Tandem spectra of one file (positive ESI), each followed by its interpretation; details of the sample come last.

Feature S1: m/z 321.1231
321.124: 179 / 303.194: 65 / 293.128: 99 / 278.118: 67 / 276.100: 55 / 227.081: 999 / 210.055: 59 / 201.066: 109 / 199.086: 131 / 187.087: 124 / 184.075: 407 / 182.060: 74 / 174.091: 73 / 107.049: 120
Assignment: Formula candidates: C19H17N2O3+ (score 0.72, explains 92%). The first would be C19H16N2O3 as [M+H]+. Under C19H17N2O3+: main product ions: 293.128 C18H17N2O2+, 278.118 C18H16NO2+, 227.081 C13H11N2O2+, 210.055 C13H8NO2+, 201.066 C11H9N2O2+, 199.086 C12H11N2O+, 187.087 C11H11N2O+, 184.075 C12H10NO+, 182.060 C12H8NO+, 174.091 C11H12NO+, 107.049 C7H7O+. Collision energy 27.5.

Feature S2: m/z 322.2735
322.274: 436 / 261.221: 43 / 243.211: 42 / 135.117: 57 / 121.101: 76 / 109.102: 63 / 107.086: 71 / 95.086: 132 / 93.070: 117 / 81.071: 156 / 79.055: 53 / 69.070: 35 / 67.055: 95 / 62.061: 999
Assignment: Tentatively the lipid NAE 18:3 (C20H35NO2, [M+H]+). Collision energy 27.5.
Peak assignments: m/z 62.061 C2H8NO+ | m/z 67.055 C5H7+ | m/z 79.055 C6H7+ | m/z 81.071 C6H9+ | m/z 93.070 C7H9+ | m/z 95.086 C7H11+ | m/z 107.086 C8H11+ | m/z 109.102 C8H13+ | m/z 121.101 C9H13+ | m/z 135.117 C10H15+ | m/z 243.211 C18H27+ | m/z 261.221 C18H29O+ | m/z 322.274 C20H36NO2+ precursor

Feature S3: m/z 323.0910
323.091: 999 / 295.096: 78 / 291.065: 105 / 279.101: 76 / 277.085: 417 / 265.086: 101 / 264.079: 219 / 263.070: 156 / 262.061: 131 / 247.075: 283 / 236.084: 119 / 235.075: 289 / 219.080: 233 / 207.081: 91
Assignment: Likely formula C19H14O5 ([M+H]+, ion C19H15O5+). Collision energy 27.5.
Peak assignments: m/z 207.081 C15H11O+ | m/z 219.080 C16H11O+ | m/z 235.075 C16H11O2+ | m/z 236.084 C16H12O2+• | m/z 247.075 C17H11O2+ | m/z 263.070 C17H11O3+ | m/z 264.079 C17H12O3+• | m/z 265.086 C17H13O3+ | m/z 277.085 C18H13O3+ | m/z 279.101 C18H15O3+ | m/z 291.065 C18H11O4+ | m/z 295.096 C18H15O4+ | m/z 323.091 C19H15O5+ precursor

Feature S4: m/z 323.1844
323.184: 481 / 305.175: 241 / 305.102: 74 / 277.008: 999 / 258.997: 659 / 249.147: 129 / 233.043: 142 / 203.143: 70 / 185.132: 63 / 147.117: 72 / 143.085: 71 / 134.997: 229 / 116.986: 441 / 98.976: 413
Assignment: Losses from the precursor: H2O to 305.175. Fragments with one fitting formula: 147.117 C11H15+, 143.085 C11H11+. Collision energy 27.5.

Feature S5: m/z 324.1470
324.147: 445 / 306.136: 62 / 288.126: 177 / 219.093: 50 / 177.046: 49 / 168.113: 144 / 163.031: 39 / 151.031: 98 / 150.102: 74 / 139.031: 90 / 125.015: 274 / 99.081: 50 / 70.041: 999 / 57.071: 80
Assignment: Likely formula C16H22ClN3O2 ([M+H]+, ion C16H23ClN3O2+). Likely class: Benzene and substituted derivatives. Collision energy 27.5.
Peak assignments: m/z 57.071 C4H9+ | m/z 99.081 C6H11O+ | m/z 125.015 C7H6Cl+ | m/z 139.031 C8H8Cl+ | m/z 150.102 C8H12N3+ | m/z 151.031 C9H8Cl+ | m/z 168.113 C8H14N3O+ | m/z 177.046 C11H10Cl+ | m/z 219.093 C14H16Cl+ | m/z 288.126 C16H19ClN3+ | m/z 306.136 C16H21ClN3O+ | m/z 324.147 C16H23ClN3O2+ precursor
Possible structures for C16H22ClN3O2 [M+H]+ (probability): CC(C)(C)C(O)(CC(O)c1ccc(Cl)cc1)Cn1cncn1: 0.29 | none of these: 0.71

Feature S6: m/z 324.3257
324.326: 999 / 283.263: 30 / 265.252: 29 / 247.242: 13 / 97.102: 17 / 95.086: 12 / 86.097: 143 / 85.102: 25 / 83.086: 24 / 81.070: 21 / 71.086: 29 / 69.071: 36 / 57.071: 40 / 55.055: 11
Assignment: Tentatively amylamine-C16:1, CCCCCCC=CCCCCCCCC(=O)NCCCCC or a related isomer (C21H41NO, [M+H]+). Collision energy 27.5.
Peak assignments: m/z 55.055 C4H7+ | m/z 57.071 C4H9+ | m/z 69.071 C5H9+ | m/z 71.086 C5H11+ | m/z 81.070 C6H9+ | m/z 83.086 C6H11+ | m/z 85.102 C6H13+ | m/z 86.097 C5H12N+ | m/z 95.086 C7H11+ | m/z 97.102 C7H13+ | m/z 247.242 C18H31+ | m/z 265.252 C18H33O+ | m/z 324.326 C21H42NO+ precursor

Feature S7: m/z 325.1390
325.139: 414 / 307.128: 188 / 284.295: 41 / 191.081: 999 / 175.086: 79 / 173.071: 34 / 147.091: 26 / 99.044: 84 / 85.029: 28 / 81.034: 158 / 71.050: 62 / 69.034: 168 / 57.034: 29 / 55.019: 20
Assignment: Likely Quinoxalinedione + 2Methyl +, Cc1cc2[nH]c(=O)c(=O)n(CC(O)C(O)C(O)CO)c2cc1C (C15H20N2O6, [M+H]+). Likely class: Diazanaphthalenes. Collision energy 27.5.
Peak assignments: m/z 69.034 C4H5O+ | m/z 71.050 C4H7O+ | m/z 81.034 C5H5O+ | m/z 99.044 C5H7O2+ | m/z 175.086 C10H11N2O+ | m/z 191.081 C10H11N2O2+ | m/z 307.128 C15H19N2O5+ | m/z 325.139 C15H21N2O6+ precursor
Possible structures for C15H20N2O6 [M+H]+ (probability): Quinoxalinedione + 2Methyl +, Cc1cc2[nH]c(=O)c(=O)n(CC(O)C(O)C(O)CO)c2cc1C: 0.84 | none of these: 0.16

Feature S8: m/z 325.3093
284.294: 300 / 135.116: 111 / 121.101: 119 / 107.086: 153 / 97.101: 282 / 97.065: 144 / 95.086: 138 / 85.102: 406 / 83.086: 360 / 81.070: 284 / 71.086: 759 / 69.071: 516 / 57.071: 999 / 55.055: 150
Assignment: Probably FA 21:1, C21H40O2, as [M+H]+. Collision energy 27.5.
Peak assignments: m/z 55.055 C4H7+ | m/z 57.071 C4H9+ | m/z 69.071 C5H9+ | m/z 71.086 C5H11+ | m/z 81.070 C6H9+ | m/z 83.086 C6H11+ | m/z 85.102 C6H13+ | m/z 95.086 C7H11+ | m/z 97.065 C6H9O+ | m/z 97.101 C7H13+ | m/z 107.086 C8H11+ | m/z 121.101 C9H13+ | m/z 135.116 C10H15+

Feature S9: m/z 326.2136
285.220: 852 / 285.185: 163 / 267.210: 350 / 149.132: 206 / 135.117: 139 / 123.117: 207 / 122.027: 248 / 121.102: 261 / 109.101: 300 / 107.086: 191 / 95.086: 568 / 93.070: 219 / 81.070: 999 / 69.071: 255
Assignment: Tentatively S-farnesylcysteine, CC(C)=CCCC(C)=CCCC(C)=CCSCC(N)C(=O)O (C18H31NO2S, [M+H]+). Likely class: Prenol lipids. Collision energy 27.5.
Peak assignments: m/z 69.071 C5H9+ | m/z 81.070 C6H9+ | m/z 93.070 C7H9+ | m/z 95.086 C7H11+ | m/z 107.086 C8H11+ | m/z 109.101 C8H13+ | m/z 121.102 C9H13+ | m/z 122.027 C3H8NO2S+ | m/z 123.117 C9H15+ | m/z 135.117 C10H15+ | m/z 149.132 C11H17+
Possible structures for C18H31NO2S [M+H]+ (probability): S-farnesylcysteine, CC(C)=CCCC(C)=CCCC(C)=CCSCC(N)C(=O)O: 0.66 | CC(C)=CCCC(C)=CCCC(C)=CCNC(CS)C(=O)O: 0.08 | none of these: 0.26

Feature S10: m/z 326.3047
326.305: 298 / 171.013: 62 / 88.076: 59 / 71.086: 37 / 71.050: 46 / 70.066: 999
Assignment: Tentatively N-(4-oxobutyl)hexadecanamide, CCCCCCCCCCCCCCCC(=O)NCCCC=O or a related isomer (C20H39NO2, [M+H]+). Collision energy 27.5.
Peak assignments: m/z 70.066 C4H8N+ | m/z 71.050 C4H7O+ | m/z 88.076 C4H10NO+ | m/z 326.305 C20H40NO2+ precursor
Possible structures for C20H39NO2 [M+H]+ (probability): N-(4-oxobutyl)hexadecanamide, CCCCCCCCCCCCCCCC(=O)NCCCC=O: 0.67 | none of these: 0.33

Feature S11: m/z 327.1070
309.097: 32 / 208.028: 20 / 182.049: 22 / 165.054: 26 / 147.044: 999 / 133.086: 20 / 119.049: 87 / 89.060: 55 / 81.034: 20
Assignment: [M+H]+ of C15H18O8; probably Coumaroyl Hexoside, O=C(C=Cc1ccc(O)cc1)OC1OC(CO)C(O)C(O)C1O or a near isomer. Likely class: Cinnamic acids and derivatives. Collision energy 27.5.
Peak assignments: m/z 89.060 C4H9O2+ | m/z 119.049 C8H7O+ | m/z 147.044 C9H7O2+
Possible structures for C15H18O8 [M+H]+ (probability): Coumaroyl Hexoside, O=C(C=Cc1ccc(O)cc1)OC1OC(CO)C(O)C(O)C1O: 0.32 | O=C(O)C=Cc1ccc(OC2OC(CO)C(O)C(O)C2O)cc1: 0.07 | O=C(C=Cc1ccccc1O)OC1OC(CO)C(O)C(O)C1O: 0.04 | O=C(C=Cc1ccc(O)cc1)OCC1OC(O)C(O)C(O)C1O: 0.03 | O=c1ccc2c(o1)CC(OC1OC(CO)C(O)C(O)C1O)C=C2: 0.03 | none of these: 0.51

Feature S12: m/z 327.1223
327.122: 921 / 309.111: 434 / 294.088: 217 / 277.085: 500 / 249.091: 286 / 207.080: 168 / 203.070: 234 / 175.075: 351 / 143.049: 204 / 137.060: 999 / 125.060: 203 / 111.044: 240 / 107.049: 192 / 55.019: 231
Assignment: Likely formula C19H18O5 ([M+H]+, ion C19H19O5+). Collision energy 27.5.
Peak assignments: m/z 55.019 C3H3O+ | m/z 107.049 C7H7O+ | m/z 111.044 C6H7O2+ | m/z 125.060 C7H9O2+ | m/z 137.060 C8H9O2+ | m/z 143.049 C10H7O+ | m/z 175.075 C11H11O2+ | m/z 203.070 C12H11O3+ | m/z 207.080 C15H11O+ | m/z 249.091 C17H13O2+ | m/z 277.085 C18H13O3+ | m/z 294.088 C18H14O4+• | m/z 309.111 C19H17O4+ | m/z 327.122 C19H19O5+ precursor
Possible structures for C19H18O5 [M+H]+ (probability): COc1cc(C2Cc3cc(C=CC=O)cc(OC)c3O2)ccc1O: 0.29 | 1,5-Bis(4-hydroxy-3-methoxyphenyl)-1,4-pentadien-3-one, COc1cc(C=CC(=O)C=Cc2ccc(O)c(OC)c2)ccc1O: 0.06 | 1,5-bis(2-hydroxy-3-methoxyphenyl)penta-1,4-dien-3-one, COc1cccc(C=CC(=O)C=Cc2cccc(OC)c2O)c1O: 0.03 | none of these: 0.62

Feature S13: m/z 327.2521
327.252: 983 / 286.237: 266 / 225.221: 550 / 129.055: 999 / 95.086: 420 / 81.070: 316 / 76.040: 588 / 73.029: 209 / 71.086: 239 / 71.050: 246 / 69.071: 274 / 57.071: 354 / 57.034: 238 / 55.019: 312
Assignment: Best ion formula, uncertain: C19H35O4+. The call may need more than this one scan. Collision energy 27.5.
Peak assignments: m/z 55.019 C3H3O+ | m/z 57.034 C3H5O+ | m/z 57.071 C4H9+ | m/z 69.071 C5H9+ | m/z 71.050 C4H7O+ | m/z 71.086 C5H11+ | m/z 73.029 C3H5O2+ | m/z 81.070 C6H9+ | m/z 95.086 C7H11+ | m/z 129.055 C6H9O3+ | m/z 225.221 C15H29O+ | m/z 327.252 C19H35O4+ precursor

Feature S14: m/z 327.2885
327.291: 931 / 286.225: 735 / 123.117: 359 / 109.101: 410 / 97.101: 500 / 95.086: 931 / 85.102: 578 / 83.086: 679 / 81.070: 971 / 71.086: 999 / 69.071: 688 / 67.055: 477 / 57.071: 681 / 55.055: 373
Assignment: Tentatively the lipid MG 17:0 (C20H40O4, [M+H-H2O]+). Collision energy 27.5.
Peak assignments: m/z 55.055 C4H7+ | m/z 57.071 C4H9+ | m/z 67.055 C5H7+ | m/z 69.071 C5H9+ | m/z 71.086 C5H11+ | m/z 81.070 C6H9+ | m/z 83.086 C6H11+ | m/z 85.102 C6H13+ | m/z 95.086 C7H11+ | m/z 97.101 C7H13+ | m/z 109.101 C8H13+ | m/z 123.117 C9H15+ | m/z 327.291 C20H39O3+ precursor

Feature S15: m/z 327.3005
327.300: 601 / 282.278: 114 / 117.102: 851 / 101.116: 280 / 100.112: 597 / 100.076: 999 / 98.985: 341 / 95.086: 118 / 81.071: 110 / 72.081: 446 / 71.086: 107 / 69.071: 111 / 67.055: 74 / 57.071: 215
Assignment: Best ion formula, uncertain: C19H39N2O2+. Collision energy 27.5.
Peak assignments: m/z 57.071 C4H9+ | m/z 67.055 C5H7+ | m/z 69.071 C5H9+ | m/z 71.086 C5H11+ | m/z 72.081 C4H10N+ | m/z 81.071 C6H9+ | m/z 95.086 C7H11+ | m/z 100.076 C5H10NO+ | m/z 100.112 C6H14N+ | m/z 117.102 C5H13N2O+ | m/z 282.278 C18H36NO+ | m/z 327.300 C19H39N2O2+ precursor
Possible structures (probability): N-[(2S)-1-amino-3-methyl-1-oxobutan-2-yl]tetradecanamide, CCCCCCCCCCCCCC(=O)NC(C(N)=O)C(C)C as [M+H]+: 0.13 | N-(1-amino-1-oxopentan-2-yl)tetradecanamide, CCCCCCCCCCCCCC(=O)NC(CCC)C(N)=O as [M+H]+: 0.06 | dicyclomine, CCN(CC)CCOC(=O)C1(C2CCCCC2)CCCCC1 as [M+NH4]+: 0.03 | none of these: 0.78

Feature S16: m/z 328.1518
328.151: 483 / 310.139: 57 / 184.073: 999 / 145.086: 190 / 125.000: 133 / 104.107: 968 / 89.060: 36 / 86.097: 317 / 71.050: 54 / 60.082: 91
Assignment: Tentatively the lipid LPC 4:0 (C12H26NO7P, [M+H]+). Collision energy 27.5.
Peak assignments: m/z 60.082 C3H10N+ | m/z 71.050 C4H7O+ | m/z 86.097 C5H12N+ | m/z 104.107 C5H14NO+ | m/z 125.000 C2H6O4P+ | m/z 145.086 C7H13O3+ | m/z 184.073 C5H15NO4P+ | m/z 328.151 C12H27NO7P+ precursor

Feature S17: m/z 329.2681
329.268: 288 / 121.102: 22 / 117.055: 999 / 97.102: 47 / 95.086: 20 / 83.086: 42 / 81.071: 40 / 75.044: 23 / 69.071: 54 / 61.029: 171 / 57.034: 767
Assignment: Likely formula C19H36O4 ([M+H]+, ion C19H37O4+). Collision energy 27.5.
Peak assignments: m/z 57.034 C3H5O+ | m/z 61.029 C2H5O2+ | m/z 69.071 C5H9+ | m/z 81.071 C6H9+ | m/z 83.086 C6H11+ | m/z 97.102 C7H13+ | m/z 117.055 C5H9O3+ | m/z 329.268 C19H37O4+ precursor

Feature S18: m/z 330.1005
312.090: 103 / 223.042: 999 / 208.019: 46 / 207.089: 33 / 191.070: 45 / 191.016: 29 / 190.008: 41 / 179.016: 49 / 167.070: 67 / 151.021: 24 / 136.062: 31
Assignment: Formula candidates: C14H20NO6S+ (score 0.60, explains 84%). The first would be C14H19NO6S as [M+H]+. Under C14H20NO6S+: fragments: 312.090 C14H18NO5S+, 223.042 C11H11O3S+, 191.070 C11H11O3+, 179.016 C9H7O2S+, 167.070 C9H11O3+. Losses from the precursor: H2O to 312.090. Collision energy 27.5.

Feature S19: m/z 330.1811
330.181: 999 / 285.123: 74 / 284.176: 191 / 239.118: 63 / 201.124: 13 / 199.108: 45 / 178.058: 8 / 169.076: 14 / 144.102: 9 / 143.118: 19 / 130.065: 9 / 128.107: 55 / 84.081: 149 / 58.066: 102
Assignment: Best ion formula, uncertain: C18H24N3O3+. Collision energy 27.5.
Peak assignments: m/z 58.066 C3H8N+ | m/z 84.081 C5H10N+ | m/z 128.107 C7H14NO+ | m/z 130.065 C9H8N+ | m/z 143.118 C7H15N2O+ | m/z 144.102 C7H14NO2+ | m/z 169.076 C11H9N2+ | m/z 199.108 C9H15N2O3+ | m/z 201.124 C9H17N2O3+ | m/z 239.118 C15H15N2O+ | m/z 284.176 C17H22N3O+ | m/z 285.123 C16H17N2O3+ | m/z 330.181 C18H24N3O3+ precursor

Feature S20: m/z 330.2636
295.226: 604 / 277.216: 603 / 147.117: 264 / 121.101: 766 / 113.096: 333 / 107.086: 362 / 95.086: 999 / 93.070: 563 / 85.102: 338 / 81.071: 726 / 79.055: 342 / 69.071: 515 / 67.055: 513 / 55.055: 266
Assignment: Tentatively CCCCCC1OC1CC1OC1CCCCCCCC(=O)O or a related isomer (C18H32O4, [M+NH4]+). Collision energy 27.5.
Peak assignments: m/z 55.055 C4H7+ | m/z 67.055 C5H7+ | m/z 69.071 C5H9+ | m/z 79.055 C6H7+ | m/z 81.071 C6H9+ | m/z 85.102 C6H13+ | m/z 93.070 C7H9+ | m/z 95.086 C7H11+ | m/z 107.086 C8H11+ | m/z 113.096 C7H13O+ | m/z 121.101 C9H13+ | m/z 147.117 C11H15+ | m/z 277.216 C18H29O2+ | m/z 295.226 C18H31O3+
Possible structures for C18H32O4 [M+NH4]+ (probability): CCCCCC1OC1CC1OC1CCCCCCCC(=O)O: 0.41 | none of these: 0.59

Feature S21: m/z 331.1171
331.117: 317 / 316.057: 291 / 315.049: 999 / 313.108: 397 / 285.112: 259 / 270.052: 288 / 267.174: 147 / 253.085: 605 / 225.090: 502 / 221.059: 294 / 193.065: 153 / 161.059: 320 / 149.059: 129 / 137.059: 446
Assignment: Likely formula C18H18O6 ([M+H]+, ion C18H19O6+). Collision energy 27.5.
Peak assignments: m/z 137.059 C8H9O2+ | m/z 149.059 C9H9O2+ | m/z 161.059 C10H9O2+ | m/z 193.065 C14H9O+ | m/z 225.090 C15H13O2+ | m/z 253.085 C16H13O3+ | m/z 270.052 C15H10O5+• | m/z 285.112 C17H17O4+ | m/z 313.108 C18H17O5+ | m/z 331.117 C18H19O6+ precursor

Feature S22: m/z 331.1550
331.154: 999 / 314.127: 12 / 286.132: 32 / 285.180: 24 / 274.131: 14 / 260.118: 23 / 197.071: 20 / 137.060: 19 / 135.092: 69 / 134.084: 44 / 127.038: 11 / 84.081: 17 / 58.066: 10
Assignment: Formula candidates: C12H23N6O3S+ (score 0.34, explains 87%). Fragments with one fitting formula: 135.092 C8H11N2+, 84.081 C5H10N+, 58.066 C3H8N+. Often a marker: 84.081 (lysine or pipecolate immonium); isomers are possible. Collision energy 27.5.

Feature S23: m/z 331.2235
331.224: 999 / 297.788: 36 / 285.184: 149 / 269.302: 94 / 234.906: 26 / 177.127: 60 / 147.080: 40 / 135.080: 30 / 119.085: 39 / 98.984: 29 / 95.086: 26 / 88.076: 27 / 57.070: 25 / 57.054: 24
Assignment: Fragments with one fitting formula: 119.085 C9H11+, 95.086 C7H11+, 88.076 C4H10NO+, 57.070 C4H9+. Collision energy 27.5.

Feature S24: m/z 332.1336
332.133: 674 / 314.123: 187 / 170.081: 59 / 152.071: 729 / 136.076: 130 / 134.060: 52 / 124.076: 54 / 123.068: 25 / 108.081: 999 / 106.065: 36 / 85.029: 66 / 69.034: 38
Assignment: Tentatively Pyridoxine + O-Hex, Cc1ncc(COC2OC(CO)C(O)C(O)C2O)c(CO)c1O or a related isomer (C14H21NO8, [M+H]+). Likely class: Pyridines and derivatives. Collision energy 27.5.
Peak assignments: m/z 85.029 C4H5O2+ | m/z 108.081 C7H10N+ | m/z 124.076 C7H10NO+ | m/z 134.060 C8H8NO+ | m/z 136.076 C8H10NO+ | m/z 152.071 C8H10NO2+ | m/z 170.081 C8H12NO3+ | m/z 314.123 C14H20NO7+ | m/z 332.133 C14H22NO8+ precursor
Possible structures for C14H21NO8 [M+H]+ (probability): Pyridoxine + O-Hex, Cc1ncc(COC2OC(CO)C(O)C(O)C2O)c(CO)c1O: 0.24 | Cc1ncc(COCC2OC(O)C(O)C(O)C2O)c(CO)c1O: 0.06 | Cc1ncc(COC2(CO)OC(CO)C(O)C2O)c(CO)c1O: 0.04 | none of these: 0.66

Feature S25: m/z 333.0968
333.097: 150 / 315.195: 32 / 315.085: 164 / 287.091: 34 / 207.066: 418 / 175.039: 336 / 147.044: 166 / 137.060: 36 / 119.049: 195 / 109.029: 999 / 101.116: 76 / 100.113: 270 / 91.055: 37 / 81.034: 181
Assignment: Likely formula C17H16O7 ([M+H]+, ion C17H17O7+). Collision energy 27.5.
Peak assignments: m/z 81.034 C5H5O+ | m/z 109.029 C6H5O2+ | m/z 119.049 C8H7O+ | m/z 147.044 C9H7O2+ | m/z 175.039 C10H7O3+ | m/z 207.066 C11H11O4+ | m/z 333.097 C17H17O7+ precursor
Possible structures for C17H16O7 [M+H]+ (probability): COc1cc(C=CC(=O)OCc2ccc(C=O)o2)cc(OC)c1O: 0.15 | none of these: 0.85

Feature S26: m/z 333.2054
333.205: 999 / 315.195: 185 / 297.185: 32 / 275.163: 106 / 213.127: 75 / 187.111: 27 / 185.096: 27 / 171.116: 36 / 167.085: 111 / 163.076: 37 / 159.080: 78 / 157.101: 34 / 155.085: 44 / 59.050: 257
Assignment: Likely formula C20H28O4 ([M+H]+, ion C20H29O4+). Collision energy 27.5.
Peak assignments: m/z 59.050 C3H7O+ | m/z 155.085 C12H11+ | m/z 157.101 C12H13+ | m/z 159.080 C11H11O+ | m/z 163.076 C10H11O2+ | m/z 167.085 C13H11+ | m/z 171.116 C13H15+ | m/z 185.096 C13H13O+ | m/z 187.111 C13H15O+ | m/z 213.127 C15H17O+ | m/z 275.163 C17H23O3+ | m/z 297.185 C20H25O2+ | m/z 315.195 C20H27O3+ | m/z 333.205 C20H29O4+ precursor
Possible structures for C20H28O4 [M+H]+ (probability): Hydroxyldecandrin G, CC(C)(O)c1ccc2c(c1)C(=O)CC1C2(C)CC(O)C(O)C1(C)C: 0.36 | none of these: 0.64

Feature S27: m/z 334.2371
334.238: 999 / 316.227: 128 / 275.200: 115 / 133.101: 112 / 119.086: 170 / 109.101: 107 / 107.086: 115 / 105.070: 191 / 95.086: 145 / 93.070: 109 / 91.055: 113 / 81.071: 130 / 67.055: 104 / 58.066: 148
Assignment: Best ion formula, uncertain: C20H32NO3+. Collision energy 27.5.
Peak assignments: m/z 58.066 C3H8N+ | m/z 67.055 C5H7+ | m/z 81.071 C6H9+ | m/z 91.055 C7H7+ | m/z 93.070 C7H9+ | m/z 95.086 C7H11+ | m/z 105.070 C8H9+ | m/z 107.086 C8H11+ | m/z 109.101 C8H13+ | m/z 119.086 C9H11+ | m/z 133.101 C10H13+ | m/z 275.200 C18H27O2+ | m/z 316.227 C20H30NO2+ | m/z 334.238 C20H32NO3+ precursor

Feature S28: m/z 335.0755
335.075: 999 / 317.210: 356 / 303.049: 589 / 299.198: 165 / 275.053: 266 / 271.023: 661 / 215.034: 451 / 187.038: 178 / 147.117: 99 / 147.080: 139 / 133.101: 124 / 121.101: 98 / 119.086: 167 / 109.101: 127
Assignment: Best ion formula, uncertain: C16H15O8+. Collision energy 27.5.
Peak assignments: m/z 119.086 C9H11+ | m/z 147.080 C10H11O+ | m/z 215.034 C12H7O4+ | m/z 303.049 C15H11O7+ | m/z 335.075 C16H15O8+ precursor

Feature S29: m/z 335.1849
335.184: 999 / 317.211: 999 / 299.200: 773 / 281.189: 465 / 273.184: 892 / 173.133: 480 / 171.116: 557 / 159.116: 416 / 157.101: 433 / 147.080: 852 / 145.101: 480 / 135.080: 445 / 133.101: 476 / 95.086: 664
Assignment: The ion is C19H27O5+. Collision energy 27.5.
Peak assignments: m/z 95.086 C7H11+ | m/z 133.101 C10H13+ | m/z 135.080 C9H11O+ | m/z 145.101 C11H13+ | m/z 147.080 C10H11O+ | m/z 157.101 C12H13+ | m/z 159.116 C12H15+ | m/z 171.116 C13H15+ | m/z 173.133 C13H17+ | m/z 273.184 C18H25O2+ | m/z 335.184 C19H27O5+ precursor

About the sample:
Study organism: Oryza sativa
Acquired on: Q Exactive
Project: Reference metabolome of Oryza sativa, several tissues, redundant spectra removed
